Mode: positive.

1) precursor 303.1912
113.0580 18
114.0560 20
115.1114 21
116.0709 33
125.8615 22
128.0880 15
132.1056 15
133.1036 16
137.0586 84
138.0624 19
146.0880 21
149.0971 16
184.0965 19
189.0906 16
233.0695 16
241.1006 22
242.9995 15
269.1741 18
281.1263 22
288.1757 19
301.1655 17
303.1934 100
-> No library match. No confident formula. By mass alone: 116.0709 C5H10NO2+, 114.0560 C5H8NO2+. Retention time: 1.1 min.

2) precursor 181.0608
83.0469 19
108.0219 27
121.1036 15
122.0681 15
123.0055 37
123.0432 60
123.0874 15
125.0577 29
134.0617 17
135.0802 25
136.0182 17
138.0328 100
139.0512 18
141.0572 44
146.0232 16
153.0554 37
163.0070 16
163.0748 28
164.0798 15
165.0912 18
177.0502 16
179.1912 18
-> Ion formula probably C8H9N2O3+. Much of the strong signal is not assigned to this ion. Retention time: 2.2 min.

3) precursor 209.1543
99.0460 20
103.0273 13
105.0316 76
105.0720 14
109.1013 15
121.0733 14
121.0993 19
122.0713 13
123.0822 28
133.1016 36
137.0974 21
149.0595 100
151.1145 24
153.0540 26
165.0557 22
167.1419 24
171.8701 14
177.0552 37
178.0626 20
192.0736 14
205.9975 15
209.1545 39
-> Ion formula probably C13H21O2+. Much of the strong signal is not assigned to this ion. Retention time: 3.0 min.

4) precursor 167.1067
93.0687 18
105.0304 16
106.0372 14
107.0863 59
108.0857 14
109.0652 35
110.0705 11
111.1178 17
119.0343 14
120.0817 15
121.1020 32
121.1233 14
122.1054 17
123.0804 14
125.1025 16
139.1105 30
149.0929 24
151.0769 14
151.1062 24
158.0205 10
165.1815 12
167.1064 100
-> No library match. Ranked ion formulas (unconfirmed): C10H15O2+ (score 0.71, explains 31%). Top candidate: [M+H]+ of C10H14O2. Under C10H15O2+: fragments: 123.0804 C8H11O+, 121.1020 C9H13+, 111.1178 C8H15+, 109.0652 C7H9O+, 107.0863 C8H11+. Losses from the precursor: CO to 139.1105, CH2O2 to 121.1020, C2H4O2 to 107.0863. Retention time: 3.2 min.

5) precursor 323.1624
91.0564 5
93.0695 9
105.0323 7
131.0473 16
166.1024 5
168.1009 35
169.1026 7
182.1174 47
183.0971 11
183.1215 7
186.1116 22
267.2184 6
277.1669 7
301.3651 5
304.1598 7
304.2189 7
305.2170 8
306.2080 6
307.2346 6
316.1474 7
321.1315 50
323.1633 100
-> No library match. No confident formula. By mass alone: 93.0695 C7H9+. Retention time: 3.6 min.

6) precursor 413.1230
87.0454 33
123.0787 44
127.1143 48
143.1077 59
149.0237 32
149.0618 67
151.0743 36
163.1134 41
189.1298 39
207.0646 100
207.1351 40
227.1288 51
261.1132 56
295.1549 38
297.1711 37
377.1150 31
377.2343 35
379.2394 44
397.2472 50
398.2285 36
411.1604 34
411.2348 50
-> Possibly a dimer of the ion at 207.0646. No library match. No confident formula. By mass alone: 143.1077 C8H15O2+. Retention time: 4.3 min.

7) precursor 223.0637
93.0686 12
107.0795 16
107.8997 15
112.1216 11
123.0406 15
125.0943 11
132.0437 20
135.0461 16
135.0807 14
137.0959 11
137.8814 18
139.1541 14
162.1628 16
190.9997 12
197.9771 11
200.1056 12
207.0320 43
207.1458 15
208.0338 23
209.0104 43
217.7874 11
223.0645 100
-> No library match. No confident formula. By mass alone: 135.0807 C9H11O+. Retention time: 4.5 min.

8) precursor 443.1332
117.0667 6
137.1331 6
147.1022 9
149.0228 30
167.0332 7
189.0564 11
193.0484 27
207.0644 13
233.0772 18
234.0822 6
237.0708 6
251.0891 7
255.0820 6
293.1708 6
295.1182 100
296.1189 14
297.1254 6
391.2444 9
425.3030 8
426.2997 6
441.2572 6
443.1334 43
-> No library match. No confident formula. By mass alone: 147.1022 C7H15O3+, 137.1331 C10H17+. Retention time: 5.1 min.

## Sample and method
Organism or sample type: Homo sapiens
Mass spectrometer: maXis
Study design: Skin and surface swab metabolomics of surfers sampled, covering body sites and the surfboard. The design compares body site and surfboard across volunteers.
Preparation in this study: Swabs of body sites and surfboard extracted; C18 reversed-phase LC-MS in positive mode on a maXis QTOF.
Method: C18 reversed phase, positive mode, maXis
Material: surfboard surface swab
Study: Surferbiome Ireland
